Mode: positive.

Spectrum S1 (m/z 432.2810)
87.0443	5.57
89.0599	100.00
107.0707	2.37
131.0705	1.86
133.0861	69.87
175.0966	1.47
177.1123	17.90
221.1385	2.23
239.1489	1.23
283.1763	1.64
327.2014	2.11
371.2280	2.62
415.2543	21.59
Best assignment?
Likely Nonaethylene glycol, OCCOCCOCCOCCOCCOCCOCCOCCOCCO (C18H38O10, [M+NH4]+). Observed at 2.4 min.
Chance of each structure for C18H38O10 [M+NH4]+: Nonaethylene glycol, OCCOCCOCCOCCOCCOCCOCCOCCOCCO: 0.75 | other: 0.25
Annotated peaks: 87.0443: C4H7O2+ | 89.0599: C4H9O2+ (*CCOCCO) | 133.0861: C6H13O3+ (*CCOCCOCCO) | 177.1123: C8H17O4+ (*CCOCCOCCOCCO) | 415.2543: C18H39O10+ (NH3 lost)

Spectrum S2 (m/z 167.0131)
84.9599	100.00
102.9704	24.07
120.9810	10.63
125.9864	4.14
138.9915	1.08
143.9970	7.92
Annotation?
Reads as inorganic or metal-containing ion. Observed at 2.5 min.

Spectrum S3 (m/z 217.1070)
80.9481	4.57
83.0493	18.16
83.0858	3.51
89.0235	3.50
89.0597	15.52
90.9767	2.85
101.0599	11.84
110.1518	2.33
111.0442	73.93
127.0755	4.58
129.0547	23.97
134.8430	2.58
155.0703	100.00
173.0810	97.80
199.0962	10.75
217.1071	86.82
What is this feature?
Tentatively Lactone G (AA-DEG), O=C1CCCCC(=O)OCCOCCO1 (C10H16O5, [M+H]+). Observed at 2.6 min.
Chance of each structure for C10H16O5 [M+H]+: Lactone G (AA-DEG), O=C1CCCCC(=O)OCCOCCO1: 0.62 | other: 0.38
Annotated peaks: 83.0493: C5H7O+ | 89.0597: C4H9O2+ | 101.0599: C5H9O2+ | 111.0442: C6H7O2+ | 127.0755: C7H11O2+ (C3H6O3 lost) | 129.0547: C6H9O3+ (C4H8O2 lost) | 155.0703: C8H11O3+ (C2H6O2 lost) | 173.0810: C8H13O4+ (C2H4O lost) | 199.0962: C10H15O4+ (H2O lost) | 217.1071: precursor

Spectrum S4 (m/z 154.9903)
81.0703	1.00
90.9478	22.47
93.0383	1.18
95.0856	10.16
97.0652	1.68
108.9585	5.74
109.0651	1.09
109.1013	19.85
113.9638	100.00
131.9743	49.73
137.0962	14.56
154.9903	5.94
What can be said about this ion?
Likely iron adduct ion: FeC4H7N2O+. Observed at 2.7 min.

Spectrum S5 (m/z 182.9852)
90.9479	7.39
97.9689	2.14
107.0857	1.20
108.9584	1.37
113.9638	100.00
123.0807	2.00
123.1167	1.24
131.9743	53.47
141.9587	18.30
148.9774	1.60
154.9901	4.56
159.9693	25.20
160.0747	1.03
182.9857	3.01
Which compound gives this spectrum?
Reads as inorganic or metal-containing ion. Observed at 2.8 min.

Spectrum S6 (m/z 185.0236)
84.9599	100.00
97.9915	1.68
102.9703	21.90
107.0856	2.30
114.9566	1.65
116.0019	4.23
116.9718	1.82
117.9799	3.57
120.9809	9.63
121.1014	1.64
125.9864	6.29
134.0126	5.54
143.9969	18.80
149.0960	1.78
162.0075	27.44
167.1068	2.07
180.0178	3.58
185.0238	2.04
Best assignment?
Likely calcium adduct ion: CaC5H9N2O3+. Observed at 3.0 min.

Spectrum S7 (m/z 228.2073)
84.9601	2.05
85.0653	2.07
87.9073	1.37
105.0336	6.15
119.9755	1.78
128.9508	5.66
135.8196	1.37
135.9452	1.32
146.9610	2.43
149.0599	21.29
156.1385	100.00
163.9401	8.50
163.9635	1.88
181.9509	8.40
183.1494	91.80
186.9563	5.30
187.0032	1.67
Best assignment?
Tentative composition C12H26N3O+. This spectrum alone may not be enough to confirm it. Observed at 3.0 min.
Annotated peaks: 105.0336: C7H5O+ | 156.1385: C9H18NO+ (C3H8N2 lost) | 183.1494: C10H19N2O+ (C2H7N lost)

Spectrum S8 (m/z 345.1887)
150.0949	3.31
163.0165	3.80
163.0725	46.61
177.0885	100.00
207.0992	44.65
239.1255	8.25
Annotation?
Tentative composition C13H25N6O5+. This ion alone may not settle the call. Observed at 3.1 min.
Annotated peaks: 163.0725: C6H7N6+ | 177.0885: C7H9N6+ | 239.1255: C9H15N6O2+

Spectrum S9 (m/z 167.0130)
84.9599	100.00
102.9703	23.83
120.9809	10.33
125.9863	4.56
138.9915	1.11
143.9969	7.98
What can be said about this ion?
Reads as inorganic or metal-containing ion. Observed at 3.1 min.

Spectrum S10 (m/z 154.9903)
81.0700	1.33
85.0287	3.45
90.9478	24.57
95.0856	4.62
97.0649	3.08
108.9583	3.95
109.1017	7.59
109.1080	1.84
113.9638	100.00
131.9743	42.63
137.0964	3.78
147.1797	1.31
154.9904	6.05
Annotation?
Likely iron adduct ion: FeC4H7N2O+. Observed at 3.4 min.

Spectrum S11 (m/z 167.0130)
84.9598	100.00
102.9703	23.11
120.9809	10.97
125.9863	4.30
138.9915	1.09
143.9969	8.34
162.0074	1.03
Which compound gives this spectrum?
Reads as inorganic or metal-containing ion. Observed at 3.5 min.

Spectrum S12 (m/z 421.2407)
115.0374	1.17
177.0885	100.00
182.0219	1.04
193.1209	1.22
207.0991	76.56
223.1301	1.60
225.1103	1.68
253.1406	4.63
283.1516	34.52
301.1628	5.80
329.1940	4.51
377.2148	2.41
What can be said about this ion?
Likely COCOCN(COC)c1nc(N(COC)COC)nc(N(COC)COC)n1 (C16H32N6O7, [M+H]+). Likely class: Organonitrogen compounds. Observed at 3.6 min.
Chance of each structure for C16H32N6O7 [M+H]+: COCOCN(COC)c1nc(N(COC)COC)nc(N(COC)COC)n1: 0.76 | other: 0.24
Annotated peaks: 177.0885: C7H9N6+ | 207.0991: C8H11N6O+ | 253.1406: C9H21N2O6+ | 301.1628: C11H21N6O4+ | 329.1940: C13H25N6O4+ (C3H8O3 lost)

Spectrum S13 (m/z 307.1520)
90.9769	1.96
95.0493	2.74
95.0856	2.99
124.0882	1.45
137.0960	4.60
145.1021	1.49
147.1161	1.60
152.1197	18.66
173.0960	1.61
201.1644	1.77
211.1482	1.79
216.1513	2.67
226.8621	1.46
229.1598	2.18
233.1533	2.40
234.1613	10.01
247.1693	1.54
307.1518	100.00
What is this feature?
Tentative composition C15H24NaO5+. This ion alone may not settle the call. Observed at 3.6 min.
Annotated peaks: 95.0493: C6H7O+ | 95.0856: C7H11+ | 137.0960: C9H13O+ | 145.1021: C11H13+ | 147.1161: C11H15+ | 173.0960: C12H13O+ | 216.1513: C15H20O+• | 233.1533: C15H21O2+ (H3NaO3 lost) | 307.1518: precursor

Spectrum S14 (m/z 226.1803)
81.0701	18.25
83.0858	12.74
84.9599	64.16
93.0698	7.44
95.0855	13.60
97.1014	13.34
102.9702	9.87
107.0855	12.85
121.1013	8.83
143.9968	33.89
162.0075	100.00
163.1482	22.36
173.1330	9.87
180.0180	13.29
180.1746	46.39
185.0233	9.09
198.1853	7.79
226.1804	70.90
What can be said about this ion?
Tentative composition C13H24NO2+. Some main peaks are unassigned, so the spectrum may be mixed. Observed at 3.6 min.

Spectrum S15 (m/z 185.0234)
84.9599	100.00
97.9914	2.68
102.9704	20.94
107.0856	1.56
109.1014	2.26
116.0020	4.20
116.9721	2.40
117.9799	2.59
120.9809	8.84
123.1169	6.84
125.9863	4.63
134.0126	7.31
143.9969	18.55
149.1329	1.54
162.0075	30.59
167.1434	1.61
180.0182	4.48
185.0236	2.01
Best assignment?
Likely calcium adduct ion: CaC5H9N2O3+. Observed at 3.6 min.

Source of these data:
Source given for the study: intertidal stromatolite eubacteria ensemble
Mass spectrometer: Q Exactive
Preparation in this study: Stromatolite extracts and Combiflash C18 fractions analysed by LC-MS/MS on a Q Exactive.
Setting: intertidal pool
Data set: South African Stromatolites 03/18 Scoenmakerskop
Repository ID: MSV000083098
